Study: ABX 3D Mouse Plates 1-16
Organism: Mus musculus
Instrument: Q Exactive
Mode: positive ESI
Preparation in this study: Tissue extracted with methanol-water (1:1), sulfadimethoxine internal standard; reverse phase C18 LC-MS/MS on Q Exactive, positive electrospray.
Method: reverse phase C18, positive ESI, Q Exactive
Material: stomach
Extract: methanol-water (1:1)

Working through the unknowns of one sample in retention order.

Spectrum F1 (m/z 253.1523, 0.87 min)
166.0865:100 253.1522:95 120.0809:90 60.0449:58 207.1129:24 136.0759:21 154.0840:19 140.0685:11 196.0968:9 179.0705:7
Ion C11H22N2NaO3+, likely [M+Na]+ of C11H22N2O3; structure open. Class: Carboxylic acids and derivatives. Confidence 0.82.
Peak formulas, by exact mass: 60.0449 C2H6NO+ | 120.0809 C8H10N+ | 136.0759 C8H10NO+ | 140.0685 C5H11NNaO2+ | 154.0840 C6H13NNaO2+ (C5H9NO lost) | 166.0865 C9H12NO2+ (C2H10NNaO lost) | 253.1522 C11H22N2NaO3+ (precursor)

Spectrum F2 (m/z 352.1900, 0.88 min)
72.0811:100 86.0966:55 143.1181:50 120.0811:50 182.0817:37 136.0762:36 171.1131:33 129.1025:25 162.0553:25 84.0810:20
Fragments with one fitting formula: 171.1131 C8H15N2O2+, 143.1181 C7H15N2O+, 136.0762 C8H10NO+, 129.1025 C6H13N2O+, 120.0811 C8H10N+, 86.0966 C5H12N+, 84.0810 C5H10N+, 72.0811 C4H10N+. Possible markers: 136.0762 (tyrosine immonium), 120.0811 (phenylalanine immonium), 86.0966 (leucine or isoleucine immonium). Formula candidates: C14H30N3O5S+ 0.38. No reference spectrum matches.

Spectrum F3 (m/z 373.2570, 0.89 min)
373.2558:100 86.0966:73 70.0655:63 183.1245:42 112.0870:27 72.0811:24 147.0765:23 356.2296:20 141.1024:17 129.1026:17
Best ion formula, uncertain: C16H33N6O4+. Confidence 0.69.
Peak formulas, by exact mass: 70.0655 C4H8N+ | 72.0811 C4H10N+ | 86.0966 C5H12N+ | 112.0870 C5H10N3+ | 129.1026 C6H13N2O+ | 141.1024 C7H13N2O+ | 147.0765 C5H11N2O3+ | 183.1245 C8H15N4O+ | 356.2296 C16H30N5O4+ (NH3 lost) | 373.2558 C16H33N6O4+ (precursor)

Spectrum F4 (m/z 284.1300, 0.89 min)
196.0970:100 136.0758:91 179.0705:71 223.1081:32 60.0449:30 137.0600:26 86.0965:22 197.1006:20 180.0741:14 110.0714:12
Best ion formula, uncertain: C14H22NO3S+. Confidence 0.60.
Peak formulas, by exact mass: 60.0449 C2H6NO+ | 86.0965 C5H12N+ | 136.0758 C8H10NO+ | 137.0600 C8H9O2+ | 179.0705 C10H11O3+ | 196.0970 C10H14NO3+ (C4H8S lost)

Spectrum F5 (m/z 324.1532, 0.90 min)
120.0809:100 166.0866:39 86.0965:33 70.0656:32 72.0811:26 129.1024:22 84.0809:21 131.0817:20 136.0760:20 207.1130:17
Likely Ala-Ser-Phe, CC(N)C(=O)NC(CO)C(=O)NC(Cc1ccccc1)C(=O)O or a close isomer (C15H21N3O5, [M+H]+). Class: Polypeptides. Confidence 0.74.
Peak formulas, by exact mass: 70.0656 C4H8N+ | 72.0811 C4H10N+ | 84.0809 C5H10N+ | 86.0965 C5H12N+ | 120.0809 C8H10N+ | 129.1024 C6H13N2O+ | 131.0817 C5H11N2O2+ | 136.0760 C8H10NO+ | 166.0866 C9H12NO2+ | 207.1130 C11H15N2O2+
Candidates for C15H21N3O5 [M+H]+, with the chance of each: Ala-Ser-Phe, CC(N)C(=O)NC(CO)C(=O)NC(Cc1ccccc1)C(=O)O 0.74 | none of these 0.26

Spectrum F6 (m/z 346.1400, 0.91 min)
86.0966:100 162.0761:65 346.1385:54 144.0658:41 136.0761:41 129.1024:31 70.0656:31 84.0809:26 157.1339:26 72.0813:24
Formula candidates: C17H20N3O5+ 0.72. Top candidate: [M+H]+ of C17H19N3O5. Assuming C17H20N3O5+: fragment formulas: 162.0761 C6H12NO4+, 144.0658 C6H10NO3+, 136.0761 C8H10NO+, 129.1024 C6H13N2O+, 86.0966 C5H12N+, 84.0809 C5H10N+, 72.0813 C4H10N+, 70.0656 C4H8N+. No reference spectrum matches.

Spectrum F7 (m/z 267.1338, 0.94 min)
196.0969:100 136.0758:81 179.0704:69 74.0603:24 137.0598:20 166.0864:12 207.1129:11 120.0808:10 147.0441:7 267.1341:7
Ion C13H19N2O4+, likely [M+H]+ of C13H18N2O4; structure open. Class: Carboxylic acids and derivatives. Confidence 0.99.
Peak formulas, by exact mass: 74.0603 C3H8NO+ | 120.0808 C8H10N+ | 136.0758 C8H10NO+ | 137.0598 C8H9O2+ | 147.0441 C9H7O2+ | 166.0864 C9H12NO2+ | 179.0704 C10H11O3+ (C3H8N2O lost) | 196.0969 C10H14NO3+ (C3H5NO lost) | 207.1129 C11H15N2O2+ (C2H4O2 lost) | 267.1341 C13H19N2O4+ (precursor)
Candidates for C13H18N2O4 [M+H]+, with the chance of each: COC(=O)C(Cc1ccc(O)cc1)NC(=O)C(C)N 0.30 | none of these 0.70

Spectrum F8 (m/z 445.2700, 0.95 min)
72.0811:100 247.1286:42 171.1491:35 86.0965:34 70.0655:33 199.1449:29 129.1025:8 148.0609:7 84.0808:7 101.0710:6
Formula candidates: C25H37N2O5+ 0.57. Assuming C25H37N2O5+: peaks explained: 247.1286 C10H19N2O5+, 199.1449 C10H19N2O2+, 171.1491 C9H19N2O+, 148.0609 C5H10NO4+, 129.1025 C6H13N2O+, 101.0710 C4H9N2O+, 86.0965 C5H12N+, 84.0808 C5H10N+, 72.0811 C4H10N+, 70.0655 C4H8N+. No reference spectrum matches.

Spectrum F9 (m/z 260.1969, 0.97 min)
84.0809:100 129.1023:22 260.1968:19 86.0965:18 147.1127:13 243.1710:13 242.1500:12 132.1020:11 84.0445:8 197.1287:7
Tentatively H-Lys-Leu-OH, CC(C)CC(NC(=O)C(N)CCCCN)C(=O)O or a related isomer (C12H25N3O3, [M+H]+). Class: Carboxylic acids and derivatives. Confidence 0.56.
Peak formulas, by exact mass: 84.0445 C4H6NO+ | 84.0809 C5H10N+ | 86.0965 C5H12N+ | 129.1023 C6H13N2O+ | 132.1020 C6H14NO2+ | 147.1127 C6H15N2O2+ | 197.1287 C10H17N2O2+ (C2H9NO lost) | 243.1710 C12H23N2O3+ (NH3 lost) | 260.1968 C12H26N3O3+ (precursor)
Candidates for C12H25N3O3 [M+H]+, with the chance of each: H-Lys-Leu-OH, CC(C)CC(NC(=O)C(N)CCCCN)C(=O)O 0.56 | Lysyl-Isoleucine, CCC(C)C(NC(=O)C(N)CCCCN)C(=O)O 0.04 | none of these 0.40

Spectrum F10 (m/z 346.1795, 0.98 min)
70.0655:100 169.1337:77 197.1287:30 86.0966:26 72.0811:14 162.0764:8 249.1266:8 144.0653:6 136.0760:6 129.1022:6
Likely Pro-Val-Met, CSCCC(NC(=O)C(NC(=O)C1CCCN1)C(C)C)C(=O)O or a close isomer (C15H27N3O4S, [M+H]+). Class: Carboxylic acids and derivatives. Confidence 0.72.
Peak formulas, by exact mass: 70.0655 C4H8N+ | 72.0811 C4H10N+ | 86.0966 C5H12N+ | 129.1022 C6H13N2O+ | 136.0760 C8H10NO+ | 144.0653 C6H10NO3+ | 162.0764 C6H12NO4+ | 169.1337 C9H17N2O+ | 197.1287 C10H17N2O2+ | 249.1266 C10H21N2O3S+ (C5H7NO lost)
Candidates for C15H27N3O4S [M+H]+, with the chance of each: Pro-Val-Met, CSCCC(NC(=O)C(NC(=O)C1CCCN1)C(C)C)C(=O)O 0.72 | none of these 0.28

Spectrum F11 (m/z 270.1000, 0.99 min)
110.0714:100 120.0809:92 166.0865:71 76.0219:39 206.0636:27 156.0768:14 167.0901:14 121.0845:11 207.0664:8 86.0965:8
Fragments with one fitting formula: 156.0768 C6H10N3O2+, 120.0809 C8H10N+, 110.0714 C5H8N3+, 86.0965 C5H12N+. Possible markers: 120.0809 (phenylalanine immonium), 110.0714 (histidine immonium). Formula candidates: C12H17ClN3O2+ 0.45. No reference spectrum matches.

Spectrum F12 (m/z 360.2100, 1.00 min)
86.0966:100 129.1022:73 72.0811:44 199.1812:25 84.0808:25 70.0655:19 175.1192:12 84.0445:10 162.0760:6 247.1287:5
Fragments with one fitting formula: 129.1022 C6H13N2O+, 86.0966 C5H12N+, 84.0808 C5H10N+, 84.0445 C4H6NO+, 72.0811 C4H10N+, 70.0655 C4H8N+. Possible markers: 86.0966 (leucine or isoleucine immonium), 84.0808 (lysine or pipecolate immonium), 70.0655 (proline immonium). Formula candidates: C20H30N3OS+ 0.30. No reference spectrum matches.

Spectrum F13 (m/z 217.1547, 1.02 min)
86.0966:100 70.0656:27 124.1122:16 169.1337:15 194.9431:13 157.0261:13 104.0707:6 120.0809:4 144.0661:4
Ion C10H21N2O3+, likely [M+H]+ of C10H20N2O3; structure open. Class: Carboxylic acids and derivatives. Confidence 0.90.
Peak formulas, by exact mass: 70.0656 C4H8N+ | 86.0966 C5H12N+ | 104.0707 C4H10NO2+ | 120.0809 C8H10N+ (C2H11NO3 lost) | 124.1122 C8H14N+ (C2H7NO3 lost) | 144.0661 C6H10NO3+ (C4H11N lost) | 169.1337 C9H17N2O+ (CH4O2 lost)

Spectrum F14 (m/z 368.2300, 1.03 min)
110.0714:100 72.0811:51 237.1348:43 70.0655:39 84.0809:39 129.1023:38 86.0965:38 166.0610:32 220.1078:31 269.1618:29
Tentatively CC(C)CC(N)C(=O)NC(Cc1cnc[nH]1)C(=O)NC(C(=O)O)C(C)C or a related isomer (C17H29N5O4, [M+H]+). Confidence 0.50.
Peak formulas, by exact mass: 70.0655 C4H8N+ | 72.0811 C4H10N+ | 84.0809 C5H10N+ | 86.0965 C5H12N+ | 110.0714 C5H8N3+ | 129.1023 C6H13N2O+ | 166.0610 C7H8N3O2+ | 220.1078 C11H14N3O2+ | 237.1348 C11H17N4O2+ | 269.1618 C12H21N4O3+ (C5H9NO lost)

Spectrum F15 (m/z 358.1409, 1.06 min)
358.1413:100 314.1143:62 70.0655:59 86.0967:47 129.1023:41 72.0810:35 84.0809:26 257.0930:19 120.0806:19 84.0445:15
Fragments with one fitting formula: 129.1023 C6H13N2O+, 120.0806 C8H10N+, 86.0967 C5H12N+, 84.0809 C5H10N+, 84.0445 C4H6NO+, 72.0810 C4H10N+, 70.0655 C4H8N+. Possible markers: 120.0806 (phenylalanine immonium), 86.0967 (leucine or isoleucine immonium), 84.0809 (lysine or pipecolate immonium). No confident formula. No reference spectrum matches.

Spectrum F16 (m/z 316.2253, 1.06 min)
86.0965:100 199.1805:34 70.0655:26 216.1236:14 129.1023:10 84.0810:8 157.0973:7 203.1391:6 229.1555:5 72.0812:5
Fragments with one fitting formula: 86.0965 C5H12N+, 84.0810 C5H10N+, 70.0655 C4H8N+. Possible markers: 86.0965 (leucine or isoleucine immonium), 70.0655 (proline immonium). No confident formula. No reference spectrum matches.

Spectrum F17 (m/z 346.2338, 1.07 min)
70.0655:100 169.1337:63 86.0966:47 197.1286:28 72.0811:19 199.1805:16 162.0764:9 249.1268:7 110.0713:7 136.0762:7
Ion C16H32N3O5+, likely [M+H]+ of C16H31N3O5; structure open. Class: Polypeptides. This scan alone may not settle the call. Confidence 0.90.
Peak formulas, by exact mass: 70.0655 C4H8N+ | 72.0811 C4H10N+ | 86.0966 C5H12N+ | 110.0713 C5H8N3+ | 136.0762 C8H10NO+ | 162.0764 C6H12NO4+ | 169.1337 C9H17N2O+ | 197.1286 C10H17N2O2+ | 199.1805 C11H23N2O+

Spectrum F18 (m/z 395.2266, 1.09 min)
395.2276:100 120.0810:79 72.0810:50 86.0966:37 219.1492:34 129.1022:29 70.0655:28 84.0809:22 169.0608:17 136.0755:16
Tentatively Ile-Ile-Gln, CCC(C)C(N)C(=O)NC(C(=O)NC(CCC(N)=O)C(=O)O)C(C)CC or a related isomer (C17H32N4O5, [M+Na]+). This ion alone may not settle the call. Confidence 0.51.
Peak formulas, by exact mass: 70.0655 C4H8N+ | 72.0810 C4H10N+ | 84.0809 C5H10N+ | 86.0966 C5H12N+ | 120.0810 C8H10N+ | 129.1022 C6H13N2O+ | 136.0755 C8H10NO+ | 169.0608 C7H9N2O3+ | 219.1492 C13H19N2O+ | 395.2276 C17H32N4NaO5+ (precursor)

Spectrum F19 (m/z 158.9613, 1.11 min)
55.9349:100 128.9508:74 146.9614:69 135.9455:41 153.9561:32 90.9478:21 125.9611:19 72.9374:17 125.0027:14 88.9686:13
Reads as inorganic or metal-containing ion. Confidence 0.80.

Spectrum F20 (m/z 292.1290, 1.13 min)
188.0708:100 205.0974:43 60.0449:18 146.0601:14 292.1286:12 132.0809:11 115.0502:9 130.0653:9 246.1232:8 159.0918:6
Likely NC(CO)C(=O)NC(Cc1c[nH]c2ccccc12)C(=O)O or a close isomer (C14H17N3O4, [M+H]+). Confidence 0.74.
Peak formulas, by exact mass: 60.0449 C2H6NO+ | 115.0502 C4H7N2O2+ | 130.0653 C9H8N+ | 132.0809 C9H10N+ | 146.0601 C9H8NO+ | 159.0918 C10H11N2+ | 188.0708 C11H10NO2+ | 205.0974 C11H13N2O2+ (C3H5NO2 lost) | 246.1232 C13H16N3O2+ (CH2O2 lost) | 292.1286 C14H18N3O4+ (precursor)
Candidates for C14H17N3O4 [M+H]+, with the chance of each: NC(CO)C(=O)NC(Cc1c[nH]c2ccccc12)C(=O)O 0.74 | none of these 0.26

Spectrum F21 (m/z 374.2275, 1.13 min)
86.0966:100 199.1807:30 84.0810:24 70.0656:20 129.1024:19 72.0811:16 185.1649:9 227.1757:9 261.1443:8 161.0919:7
Tentatively Ile-Ile-Glu, CCC(C)C(N)C(=O)NC(C(=O)NC(CCC(=O)O)C(=O)O)C(C)CC or a related isomer (C17H31N3O6, [M+H]+). Confidence 0.51.
Peak formulas, by exact mass: 70.0656 C4H8N+ | 72.0811 C4H10N+ | 84.0810 C5H10N+ | 86.0966 C5H12N+ | 129.1024 C6H13N2O+ | 161.0919 C6H13N2O3+ | 185.1649 C10H21N2O+ | 199.1807 C11H23N2O+ | 227.1757 C12H23N2O2+ | 261.1443 C11H21N2O5+
Candidates for C17H31N3O6 [M+H]+, with the chance of each: Ile-Ile-Glu, CCC(C)C(N)C(=O)NC(C(=O)NC(CCC(=O)O)C(=O)O)C(C)CC 0.16 | Leu-Leu-Glu, CC(C)CC(N)C(=O)NC(CC(C)C)C(=O)NC(CCC(=O)O)C(=O)O 0.10 | Ile-Leu-Glu, CCC(C)C(N)C(=O)NC(CC(C)C)C(=O)NC(CCC(=O)O)C(=O)O 0.07 | Leu-Ile-Glu, CCC(C)C(NC(=O)C(N)CC(C)C)C(=O)NC(CCC(=O)O)C(=O)O 0.05 | none of these 0.62

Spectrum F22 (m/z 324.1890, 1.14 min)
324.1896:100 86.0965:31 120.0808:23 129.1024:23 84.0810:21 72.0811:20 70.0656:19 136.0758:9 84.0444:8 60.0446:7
Best ion formula, uncertain: C14H27N3NaO4+. Confidence 0.57.
Peak formulas, by exact mass: 60.0446 C2H6NO+ | 70.0656 C4H8N+ | 72.0811 C4H10N+ | 84.0444 C4H6NO+ | 84.0810 C5H10N+ | 86.0965 C5H12N+ | 120.0808 C8H10N+ | 129.1024 C6H13N2O+ | 136.0758 C8H10NO+ | 324.1896 C14H27N3NaO4+ (precursor)

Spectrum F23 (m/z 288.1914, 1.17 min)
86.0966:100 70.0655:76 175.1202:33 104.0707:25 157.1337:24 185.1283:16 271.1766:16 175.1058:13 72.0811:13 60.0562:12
Ion C13H26N3O4+, likely [M+H]+ of C13H25N3O4; structure open. This scan alone may not settle the call. Confidence 0.82.
Peak formulas, by exact mass: 70.0655 C4H8N+ | 72.0811 C4H10N+ | 86.0966 C5H12N+ | 104.0707 C4H10NO2+ | 157.1337 C8H17N2O+ | 185.1283 C9H17N2O2+
Candidates for C13H25N3O4 [M+H]+, with the chance of each: Val-Ala-Val, CC(NC(=O)C(N)C(C)C)C(=O)NC(C(=O)O)C(C)C 0.42 | none of these 0.58

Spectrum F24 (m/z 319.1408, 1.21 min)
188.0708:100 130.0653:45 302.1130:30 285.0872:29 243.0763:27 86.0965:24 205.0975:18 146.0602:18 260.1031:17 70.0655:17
Likely Asn-Trp, NC(=O)CC(N)C(=O)NC(Cc1c[nH]c2ccccc12)C(=O)O or a close isomer (C15H18N4O4, [M+H]+). Class: Carboxylic acids and derivatives. Confidence 0.74.
Peak formulas, by exact mass: 70.0655 C4H8N+ | 86.0965 C5H12N+ | 130.0653 C9H8N+ | 146.0602 C9H8NO+ | 188.0708 C11H10NO2+ | 205.0975 C11H13N2O2+ | 243.0763 C13H11N2O3+ (C2H8N2O lost) | 260.1031 C13H14N3O3+ (C2H5NO lost) | 302.1130 C15H16N3O4+ (NH3 lost)
Candidates for C15H18N4O4 [M+H]+, with the chance of each: Asn-Trp, NC(=O)CC(N)C(=O)NC(Cc1c[nH]c2ccccc12)C(=O)O 0.74 | none of these 0.26

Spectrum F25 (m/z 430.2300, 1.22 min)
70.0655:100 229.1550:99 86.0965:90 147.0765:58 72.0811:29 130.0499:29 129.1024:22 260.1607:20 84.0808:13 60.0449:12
Ion C18H32N5O7+, likely [M+H]+ of C18H31N5O7; structure open. This scan alone may not settle the call. Confidence 0.83.
Peak formulas, by exact mass: 60.0449 C2H6NO+ | 70.0655 C4H8N+ | 72.0811 C4H10N+ | 84.0808 C5H10N+ | 86.0965 C5H12N+ | 129.1024 C6H13N2O+ | 130.0499 C5H8NO3+ | 147.0765 C5H11N2O3+ | 229.1550 C11H21N2O3+ | 260.1607 C11H22N3O4+

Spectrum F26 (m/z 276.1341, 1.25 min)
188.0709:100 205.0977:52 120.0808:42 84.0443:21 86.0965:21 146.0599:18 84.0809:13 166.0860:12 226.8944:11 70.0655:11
Tentatively Alanyl-tryptophan, CC(N)C(=O)NC(Cc1c[nH]c2ccccc12)C(=O)O or a related isomer (C14H17N3O3, [M+H]+). Class: Carboxylic acids and derivatives. Confidence 0.68.
Peak formulas, by exact mass: 70.0655 C4H8N+ | 84.0443 C4H6NO+ | 84.0809 C5H10N+ | 86.0965 C5H12N+ | 120.0808 C8H10N+ | 146.0599 C9H8NO+ | 166.0860 C9H12NO2+ | 188.0709 C11H10NO2+ (C3H8N2O lost) | 205.0977 C11H13N2O2+ (C3H5NO lost)
Candidates for C14H17N3O3 [M+H]+, with the chance of each: Alanyl-tryptophan, CC(N)C(=O)NC(Cc1c[nH]c2ccccc12)C(=O)O 0.68 | none of these 0.32

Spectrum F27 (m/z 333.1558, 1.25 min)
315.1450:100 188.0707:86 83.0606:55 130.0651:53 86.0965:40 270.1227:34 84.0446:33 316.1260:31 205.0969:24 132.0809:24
Tentatively Glutaminyl-tryptophan, NC(=O)CCC(N)C(=O)NC(Cc1c[nH]c2ccccc12)C(=O)O or a related isomer (C16H20N4O4, [M+H]+). Confidence 0.64.
Peak formulas, by exact mass: 83.0606 C4H7N2+ | 84.0446 C4H6NO+ | 86.0965 C5H12N+ | 130.0651 C9H8N+ | 132.0809 C9H10N+ | 188.0707 C11H10NO2+ | 205.0969 C11H13N2O2+ | 315.1450 C16H19N4O3+ (H2O lost)
Candidates for C16H20N4O4 [M+H]+, with the chance of each: Glutaminyl-tryptophan, NC(=O)CCC(N)C(=O)NC(Cc1c[nH]c2ccccc12)C(=O)O 0.64 | NC(=O)C(N)CCC(=O)NC(Cc1c[nH]c2ccccc12)C(=O)O 0.04 | none of these 0.32

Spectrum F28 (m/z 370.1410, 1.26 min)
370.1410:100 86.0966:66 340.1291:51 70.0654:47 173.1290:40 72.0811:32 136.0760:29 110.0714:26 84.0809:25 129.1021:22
Fragments with one fitting formula: 173.1290 C8H17N2O2+, 136.0760 C8H10NO+, 129.1021 C6H13N2O+, 110.0714 C5H8N3+, 86.0966 C5H12N+, 84.0809 C5H10N+, 72.0811 C4H10N+, 70.0654 C4H8N+. Possible markers: 136.0760 (tyrosine immonium), 110.0714 (histidine immonium), 86.0966 (leucine or isoleucine immonium). No confident formula. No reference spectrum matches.

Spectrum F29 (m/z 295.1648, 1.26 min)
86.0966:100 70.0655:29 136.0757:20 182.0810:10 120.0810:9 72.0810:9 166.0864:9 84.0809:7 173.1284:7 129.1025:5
Tentatively H-Leu-Tyr-OH, CC(C)CC(N)C(=O)NC(Cc1ccc(O)cc1)C(=O)O or a related isomer (C15H22N2O4, [M+H]+). Class: Carboxylic acids and derivatives. Confidence 0.61.
Peak formulas, by exact mass: 70.0655 C4H8N+ | 72.0810 C4H10N+ | 84.0809 C5H10N+ | 86.0966 C5H12N+ | 120.0810 C8H10N+ | 129.1025 C6H13N2O+ | 136.0757 C8H10NO+ | 166.0864 C9H12NO2+ | 173.1284 C8H17N2O2+ | 182.0810 C9H12NO3+
Candidates for C15H22N2O4 [M+H]+, with the chance of each: H-Leu-Tyr-OH, CC(C)CC(N)C(=O)NC(Cc1ccc(O)cc1)C(=O)O 0.37 | Ile-Tyr, CCC(C)C(N)C(=O)NC(Cc1ccc(O)cc1)C(=O)O 0.07 | CC(C)CC(N)C(=O)OC(=O)C(N)Cc1ccc(O)cc1 0.05 | none of these 0.51

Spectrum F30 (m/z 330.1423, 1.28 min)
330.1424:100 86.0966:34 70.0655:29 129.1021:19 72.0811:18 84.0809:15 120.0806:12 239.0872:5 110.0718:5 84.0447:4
Ion C15H21N3NaO4+, likely [M+Na]+ of C15H21N3O4; structure open. This ion alone may not settle the call. Confidence 0.89.
Peak formulas, by exact mass: 70.0655 C4H8N+ | 72.0811 C4H10N+ | 84.0447 C4H6NO+ | 84.0809 C5H10N+ | 86.0966 C5H12N+ | 110.0718 C5H8N3+ | 120.0806 C8H10N+ | 129.1021 C6H13N2O+ | 330.1424 C15H21N3NaO4+ (precursor)

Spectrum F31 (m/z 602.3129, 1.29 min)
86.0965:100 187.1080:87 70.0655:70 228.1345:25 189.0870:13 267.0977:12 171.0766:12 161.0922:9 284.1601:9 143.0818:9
Ion C25H44N7O10+, likely [M+H]+ of C25H43N7O10; structure open. This scan alone may not settle the call. Confidence 0.88.
Peak formulas, by exact mass: 70.0655 C4H8N+ | 86.0965 C5H12N+ | 143.0818 C6H11N2O2+ | 161.0922 C6H13N2O3+ | 171.0766 C7H11N2O3+ | 187.1080 C8H15N2O3+ | 189.0870 C7H13N2O4+ | 228.1345 C10H18N3O3+ | 267.0977 C12H15N2O5+ | 284.1601 C13H22N3O4+

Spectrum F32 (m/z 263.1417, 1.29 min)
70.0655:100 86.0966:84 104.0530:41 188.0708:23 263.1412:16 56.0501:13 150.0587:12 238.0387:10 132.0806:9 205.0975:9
Ion C11H23N2O3S+, likely [M+H]+ of C11H22N2O3S; structure open. Class: Carboxylic acids and derivatives. Confidence 0.90.
Peak formulas, by exact mass: 56.0501 C3H6N+ | 70.0655 C4H8N+ | 86.0966 C5H12N+ | 104.0530 C4H10NS+ | 132.0806 C9H10N+ | 150.0587 C5H12NO2S+ | 263.1412 C11H23N2O3S+ (precursor)
Candidates for C11H22N2O3S [M+H]+, with the chance of each: Leu-met, CSCCC(NC(=O)C(N)CC(C)C)C(=O)O 0.17 | H-Ile-Met-OH, CCC(C)C(N)C(=O)NC(CCSC)C(=O)O 0.07 | none of these 0.76

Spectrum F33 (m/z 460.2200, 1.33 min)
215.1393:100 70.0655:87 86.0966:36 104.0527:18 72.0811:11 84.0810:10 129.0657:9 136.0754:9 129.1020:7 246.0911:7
Ion C19H34N5O6S+, likely [M+H]+ of C19H33N5O6S; structure open. Confidence 0.84.
Peak formulas, by exact mass: 70.0655 C4H8N+ | 72.0811 C4H10N+ | 84.0810 C5H10N+ | 86.0966 C5H12N+ | 104.0527 C4H10NS+ | 129.0657 C5H9N2O2+ | 129.1020 C6H13N2O+ | 136.0754 C8H10NO+ | 215.1393 C10H19N2O3+
Candidates for C19H33N5O6S [M+H]+, with the chance of each: CSCCC(N)C(=O)NC(CC(N)=O)C(=O)N1CCCC1C(=O)NC(C(=O)O)C(C)C (in silico) 0.14 | none of these 0.86

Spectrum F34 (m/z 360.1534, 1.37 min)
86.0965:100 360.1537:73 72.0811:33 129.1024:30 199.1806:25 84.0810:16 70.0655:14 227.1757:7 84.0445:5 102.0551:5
Fragments with one fitting formula: 129.1024 C6H13N2O+, 86.0965 C5H12N+, 84.0810 C5H10N+, 84.0445 C4H6NO+, 72.0811 C4H10N+, 70.0655 C4H8N+. Possible markers: 86.0965 (leucine or isoleucine immonium), 84.0810 (lysine or pipecolate immonium). No confident formula. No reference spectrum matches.
